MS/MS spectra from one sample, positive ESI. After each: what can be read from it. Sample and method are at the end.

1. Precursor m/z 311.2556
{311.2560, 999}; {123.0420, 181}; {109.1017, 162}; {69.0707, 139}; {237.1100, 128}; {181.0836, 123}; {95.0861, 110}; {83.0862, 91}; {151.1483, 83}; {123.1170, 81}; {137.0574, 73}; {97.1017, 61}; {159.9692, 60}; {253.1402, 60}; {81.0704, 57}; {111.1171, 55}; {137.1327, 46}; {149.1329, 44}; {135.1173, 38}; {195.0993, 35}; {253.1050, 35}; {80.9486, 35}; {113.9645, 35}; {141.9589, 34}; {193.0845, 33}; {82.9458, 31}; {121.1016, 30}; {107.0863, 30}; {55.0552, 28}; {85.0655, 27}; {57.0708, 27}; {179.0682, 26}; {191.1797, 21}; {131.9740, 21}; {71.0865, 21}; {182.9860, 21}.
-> By mass alone: 111.1171 C8H15+, 109.1017 C8H13+, 107.0863 C8H11+, 97.1017 C7H13+, 95.0861 C7H11+, 85.0655 C5H9O+, 83.0862 C6H11+, 81.0704 C6H9+. No formula scored well. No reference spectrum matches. RT 5.5 min.

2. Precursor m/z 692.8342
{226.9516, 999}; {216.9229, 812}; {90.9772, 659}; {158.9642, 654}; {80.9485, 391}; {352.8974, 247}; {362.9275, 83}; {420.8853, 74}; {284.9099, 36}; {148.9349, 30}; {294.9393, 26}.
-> Likely inorganic or metal-containing ion. (p = 0.80). RT 7.3 min.

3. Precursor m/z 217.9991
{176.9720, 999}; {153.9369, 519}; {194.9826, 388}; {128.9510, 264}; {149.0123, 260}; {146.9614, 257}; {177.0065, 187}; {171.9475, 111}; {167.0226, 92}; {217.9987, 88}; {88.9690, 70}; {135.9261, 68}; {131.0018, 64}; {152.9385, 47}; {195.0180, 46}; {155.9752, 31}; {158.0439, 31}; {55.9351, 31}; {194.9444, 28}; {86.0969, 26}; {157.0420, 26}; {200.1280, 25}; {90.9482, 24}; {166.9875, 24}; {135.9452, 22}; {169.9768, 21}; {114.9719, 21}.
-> Likely inorganic or metal-containing ion. (p = 0.80). RT 8.0 min.

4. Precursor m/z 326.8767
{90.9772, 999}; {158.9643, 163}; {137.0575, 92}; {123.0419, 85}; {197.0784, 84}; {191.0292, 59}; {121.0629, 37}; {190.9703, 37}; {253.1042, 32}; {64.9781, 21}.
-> Reads as salt cluster ion (C2H6O6Cl2Na4K+). (p = 0.96). RT 7.7 min.

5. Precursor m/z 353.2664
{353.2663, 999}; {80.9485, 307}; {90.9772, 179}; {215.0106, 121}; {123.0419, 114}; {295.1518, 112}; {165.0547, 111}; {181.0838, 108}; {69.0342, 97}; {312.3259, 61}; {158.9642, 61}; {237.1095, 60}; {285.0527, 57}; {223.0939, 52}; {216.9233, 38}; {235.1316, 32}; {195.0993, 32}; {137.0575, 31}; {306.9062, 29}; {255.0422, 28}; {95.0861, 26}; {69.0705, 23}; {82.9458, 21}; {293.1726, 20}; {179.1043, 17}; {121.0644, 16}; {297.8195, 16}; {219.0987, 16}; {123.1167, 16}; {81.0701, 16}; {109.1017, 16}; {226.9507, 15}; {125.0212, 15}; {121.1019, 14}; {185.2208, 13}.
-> By mass alone: 123.1167 C9H15+, 109.1017 C8H13+, 95.0861 C7H11+, 81.0701 C6H9+, 69.0705 C5H9+. No formula scored well. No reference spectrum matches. RT 5.3 min.

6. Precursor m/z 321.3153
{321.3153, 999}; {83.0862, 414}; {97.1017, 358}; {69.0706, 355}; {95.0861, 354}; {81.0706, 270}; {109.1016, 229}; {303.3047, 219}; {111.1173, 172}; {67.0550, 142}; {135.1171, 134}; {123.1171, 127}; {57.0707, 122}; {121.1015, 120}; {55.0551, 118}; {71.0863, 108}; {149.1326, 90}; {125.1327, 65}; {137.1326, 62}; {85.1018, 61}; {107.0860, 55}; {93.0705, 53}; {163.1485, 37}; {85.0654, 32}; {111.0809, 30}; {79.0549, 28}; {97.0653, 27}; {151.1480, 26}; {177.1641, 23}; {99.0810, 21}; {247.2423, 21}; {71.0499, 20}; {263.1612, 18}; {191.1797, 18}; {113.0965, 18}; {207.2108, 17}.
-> Likely formula C22H42O2 ([M+H-H2O]+, ion C22H41O+). Likely class: Fatty Acyls. (p = 0.86). RT 6.0 min.
Assigned peaks: 55.0551 = C4H7+; 57.0707 = C4H9+; 67.0550 = C5H7+; 69.0706 = C5H9+; 71.0499 = C4H7O+; 71.0863 = C5H11+; 79.0549 = C6H7+; 81.0706 = C6H9+; 83.0862 = C6H11+; 85.0654 = C5H9O+; 85.1018 = C6H13+; 93.0705 = C7H9+; 95.0861 = C7H11+; 97.0653 = C6H9O+; 97.1017 = C7H13+; 99.0810 = C6H11O+; 107.0860 = C8H11+; 109.1016 = C8H13+; 111.0809 = C7H11O+; 111.1173 = C8H15+; 113.0965 = C7H13O+; 121.1015 = C9H13+; 123.1171 = C9H15+; 125.1327 = C9H17+; 135.1171 = C10H15+; 137.1326 = C10H17+; 149.1326 = C11H17+; 151.1480 = C11H19+; 163.1485 = C12H19+; 177.1641 = C13H21+; 191.1797 = C14H23+; 207.2108 = C15H27+; 247.2423 = C18H31+ (C4H10O lost); 303.3047 = C22H39+ (H2O lost); 321.3153 = C22H41O+ (precursor)

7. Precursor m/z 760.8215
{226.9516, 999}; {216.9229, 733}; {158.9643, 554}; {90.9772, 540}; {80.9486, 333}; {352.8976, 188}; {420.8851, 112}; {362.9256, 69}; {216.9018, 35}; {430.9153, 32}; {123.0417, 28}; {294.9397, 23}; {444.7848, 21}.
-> Reads as salt cluster ion (C10H10O20ClNa12+). (p = 0.74). RT 6.7 min.

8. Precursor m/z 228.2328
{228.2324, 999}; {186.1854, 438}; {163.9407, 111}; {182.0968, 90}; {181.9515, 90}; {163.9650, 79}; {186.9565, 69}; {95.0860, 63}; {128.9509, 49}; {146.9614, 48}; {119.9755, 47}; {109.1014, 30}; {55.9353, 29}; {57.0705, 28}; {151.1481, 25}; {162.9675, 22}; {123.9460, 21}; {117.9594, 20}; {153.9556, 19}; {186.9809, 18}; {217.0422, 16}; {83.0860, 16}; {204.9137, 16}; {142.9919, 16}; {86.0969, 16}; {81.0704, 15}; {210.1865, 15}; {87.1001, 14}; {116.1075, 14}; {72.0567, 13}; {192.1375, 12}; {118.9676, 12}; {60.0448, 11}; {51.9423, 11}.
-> Tentative composition C14H30NO+. The call may need more than this one scan. RT 7.9 min.

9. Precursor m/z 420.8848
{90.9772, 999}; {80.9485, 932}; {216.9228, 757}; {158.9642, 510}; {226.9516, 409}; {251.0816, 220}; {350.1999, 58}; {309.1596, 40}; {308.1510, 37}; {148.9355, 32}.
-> Likely inorganic or metal-containing ion. (p = 0.80). RT 5.9 min.

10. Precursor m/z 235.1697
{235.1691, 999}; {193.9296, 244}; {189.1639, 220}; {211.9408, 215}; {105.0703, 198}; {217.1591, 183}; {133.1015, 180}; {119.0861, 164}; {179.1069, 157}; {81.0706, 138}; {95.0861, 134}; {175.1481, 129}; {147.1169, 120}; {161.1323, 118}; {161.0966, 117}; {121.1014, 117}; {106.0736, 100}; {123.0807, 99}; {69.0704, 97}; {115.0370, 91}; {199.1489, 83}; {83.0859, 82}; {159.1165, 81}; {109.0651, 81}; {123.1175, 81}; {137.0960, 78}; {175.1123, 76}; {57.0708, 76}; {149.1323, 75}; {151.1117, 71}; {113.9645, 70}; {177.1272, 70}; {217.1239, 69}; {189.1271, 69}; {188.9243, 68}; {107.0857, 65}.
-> Ion formula C15H23O2+; adduct and structure open. (p = 1.00). RT 8.2 min.
Assigned peaks: 57.0708 = C4H9+; 69.0704 = C5H9+; 81.0706 = C6H9+; 83.0859 = C6H11+; 95.0861 = C7H11+; 105.0703 = C8H9+; 107.0857 = C8H11+; 109.0651 = C7H9O+; 119.0861 = C9H11+; 121.1014 = C9H13+; 123.0807 = C8H11O+; 123.1175 = C9H15+; 133.1015 = C10H13+; 137.0960 = C9H13O+ (C6H10O lost); 147.1169 = C11H15+ (C4H8O2 lost); 149.1323 = C11H17+ (C4H6O2 lost); 151.1117 = C10H15O+ (C5H8O lost); 159.1165 = C12H15+ (C3H8O2 lost); 161.0966 = C11H13O+ (C4H10O lost); 161.1323 = C12H17+ (C3H6O2 lost); 175.1123 = C12H15O+ (C3H8O lost); 175.1481 = C13H19+ (C2H4O2 lost); 177.1272 = C12H17O+ (C3H6O lost); 179.1069 = C11H15O2+ (C4H8 lost); 189.1271 = C13H17O+ (C2H6O lost); 189.1639 = C14H21+ (CH2O2 lost); 199.1489 = C15H19+ (2 H2O lost); 217.1591 = C15H21O+ (H2O lost); 235.1691 = C15H23O2+ (precursor)

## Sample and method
Mass spectrometer: Q Exactive
Run type: standard
Material: tryptophan-conjugated bile acid standard
Title: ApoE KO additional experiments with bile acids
Keywords: Fecal, Mice, Bile acids
